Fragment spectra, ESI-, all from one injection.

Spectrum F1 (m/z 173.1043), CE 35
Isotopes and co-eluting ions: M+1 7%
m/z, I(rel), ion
94.1190, 101, 
131.0820, 999, C5H11N2O2- (CH2N2 lost)
151.9194, 105, 
154.9471, 220, 
159.8561, 119, 
Assignment: Tentatively Arginine, NC(N)=NCCCC(N)C(=O)O (C6H14N4O2, [M-H]-). Class: Carboxylic acids and derivatives. This scan alone may not settle the call. Estimated probability 0.51. Elutes at 527 s.
Possible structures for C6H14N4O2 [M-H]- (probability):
  Arginine, NC(N)=NCCCC(N)C(=O)O, p=0.51
  something else, p=0.49

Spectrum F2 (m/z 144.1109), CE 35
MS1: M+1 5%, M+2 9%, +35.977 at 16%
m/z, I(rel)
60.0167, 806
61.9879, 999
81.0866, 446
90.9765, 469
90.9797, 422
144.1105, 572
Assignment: The ion is C8H15O2-. The selected precursor is its M+1 isotope peak. Elutes at 527 s.

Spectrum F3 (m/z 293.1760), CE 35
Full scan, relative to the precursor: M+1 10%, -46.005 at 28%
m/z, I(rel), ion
96.9690, 496, 
133.0304, 190, 
146.1239, 213, 
179.9976, 182, 
180.0382, 199, 
220.1468, 358, C14H20O2-•
221.1544, 999, C14H21O2- (C3H4O2 lost)
225.0380, 202, 
236.1048, 618, C13H16O4-•
275.0611, 175, 
278.2625, 176, 
Assignment: The ion is C17H25O4-. This scan alone may not settle the call. Estimated probability 0.98. Elutes at 527 s.

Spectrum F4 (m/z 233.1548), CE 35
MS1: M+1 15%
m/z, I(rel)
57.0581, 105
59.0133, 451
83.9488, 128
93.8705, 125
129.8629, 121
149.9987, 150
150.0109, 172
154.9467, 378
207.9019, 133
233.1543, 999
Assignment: Tentative composition C15H21O2-. Elutes at 528 s.

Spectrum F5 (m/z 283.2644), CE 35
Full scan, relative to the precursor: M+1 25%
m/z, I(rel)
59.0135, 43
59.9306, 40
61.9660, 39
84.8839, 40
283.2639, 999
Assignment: C18H35O2-; most likely C18H36O2 as [M-H]-. No structure assigned. Elutes at 528 s.

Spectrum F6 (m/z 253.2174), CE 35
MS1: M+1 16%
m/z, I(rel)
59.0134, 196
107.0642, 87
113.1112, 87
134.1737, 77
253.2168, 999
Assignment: Tentative composition C16H29O2-. Elutes at 528 s.

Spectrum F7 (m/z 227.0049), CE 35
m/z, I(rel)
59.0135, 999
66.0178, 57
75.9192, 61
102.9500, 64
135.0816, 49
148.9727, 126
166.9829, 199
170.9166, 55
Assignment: Ranked ion formulas (unconfirmed): C6H11O5S2-, score 0.17. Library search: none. The spectrum may be mixed. Elutes at 528 s.

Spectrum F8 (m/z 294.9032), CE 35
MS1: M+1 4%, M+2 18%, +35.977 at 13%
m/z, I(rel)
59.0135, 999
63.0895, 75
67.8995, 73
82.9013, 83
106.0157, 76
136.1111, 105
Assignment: Probably not a sample metabolite as such: salt cluster ion, C4H6O8ClK2-. This scan alone may not settle the call. Estimated probability 0.95. Elutes at 529 s.

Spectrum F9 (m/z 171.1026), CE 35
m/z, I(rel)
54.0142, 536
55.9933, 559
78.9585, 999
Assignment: Tentative composition C9H15O3-. Some main peaks are unassigned, so the spectrum may be mixed. The spectrum may be mixed. Elutes at 529 s.

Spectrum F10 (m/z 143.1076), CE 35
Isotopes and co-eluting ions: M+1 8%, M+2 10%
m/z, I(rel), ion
59.0135, 999, C2H3O2- (C6H12 lost)
61.0174, 26, 
80.9163, 43, 
108.0813, 24, 
143.1073, 342, C8H15O2- precursor
Assignment: C8H15O2-; most likely C8H16O2 as [M-H]-. No structure assigned. Estimated probability 0.85. Elutes at 530 s.
Possible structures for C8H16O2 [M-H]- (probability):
  octanoate, CCCCCCCC(=O)O, p=0.27
  Hexyl acetate, CCCCCCOC(C)=O, p=0.06
  something else, p=0.67

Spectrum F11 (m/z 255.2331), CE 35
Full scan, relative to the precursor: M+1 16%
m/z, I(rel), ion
55.9783, 27, 
59.0135, 999, C2H3O2-
61.9591, 27, 
63.9357, 24, 
70.9997, 28, 
72.0704, 26, 
116.9721, 32, 
124.1537, 38, 
135.1527, 28, 
156.9903, 52, 
172.8977, 27, 
174.8118, 30, 
235.0911, 29, 
255.2324, 963, C16H31O2- precursor
Assignment: The ion is C16H31O2-. This scan alone may not settle the call. Estimated probability 0.96. Elutes at 530 s.
Possible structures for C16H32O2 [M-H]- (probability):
  tetradecan-2-yl acetate, CCCCCCCCCCCCC(C)OC(C)=O, p=0.08
  Tetradecyl acetate, CCCCCCCCCCCCCCOC(C)=O, p=0.06
  tetradecan-6-yl acetate, CCCCCCCCC(CCCCC)OC(C)=O, p=0.05
  tetradecan-7-yl acetate, CCCCCCCC(CCCCCC)OC(C)=O, p=0.04
  something else, p=0.77

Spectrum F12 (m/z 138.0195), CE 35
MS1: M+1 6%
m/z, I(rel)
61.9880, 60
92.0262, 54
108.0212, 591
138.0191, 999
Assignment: The ion is C6H4NO3-. Elutes at 530 s.

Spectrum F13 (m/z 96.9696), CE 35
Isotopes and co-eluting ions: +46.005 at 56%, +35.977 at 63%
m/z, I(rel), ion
60.9928, 529, CHO3- (HCl lost)
65.9199, 45, 
78.9587, 999, CClO2- (H2O lost)
79.9569, 60, 
96.9690, 49, CH2ClO3- precursor
Assignment: CH2ClO3-; most likely CH3ClO3 as [M-H]-. No structure assigned. This scan alone may not settle the call. Estimated probability 0.71. Elutes at 530 s.
Possible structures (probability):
  chloromethanetriol, OC(O)(O)Cl as [M-H]-, p=0.25
  Carbonic acid, O=C(O)O as [M+Cl]-, p=0.05
  something else, p=0.70

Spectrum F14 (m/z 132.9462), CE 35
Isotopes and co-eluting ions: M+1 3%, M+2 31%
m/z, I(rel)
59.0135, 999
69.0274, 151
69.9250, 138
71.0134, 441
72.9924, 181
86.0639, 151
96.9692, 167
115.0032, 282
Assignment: Tentative composition CH3Cl2O3-. This ion alone may not settle the call. Some main peaks are unassigned, so the spectrum may be mixed. Elutes at 530 s.

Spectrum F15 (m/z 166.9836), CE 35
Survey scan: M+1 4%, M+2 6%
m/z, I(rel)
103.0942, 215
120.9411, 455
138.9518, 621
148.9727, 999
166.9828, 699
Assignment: Reads as inorganic or metal-containing ion. This scan alone may not settle the call. Estimated probability 0.78. Elutes at 530 s.

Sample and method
Sample origin: Vibrio cholerae
Acquired on: Thermo Fusion Orbitrap
Method: hilic neg
Material: bacterial cells
Strain: N16961 background
This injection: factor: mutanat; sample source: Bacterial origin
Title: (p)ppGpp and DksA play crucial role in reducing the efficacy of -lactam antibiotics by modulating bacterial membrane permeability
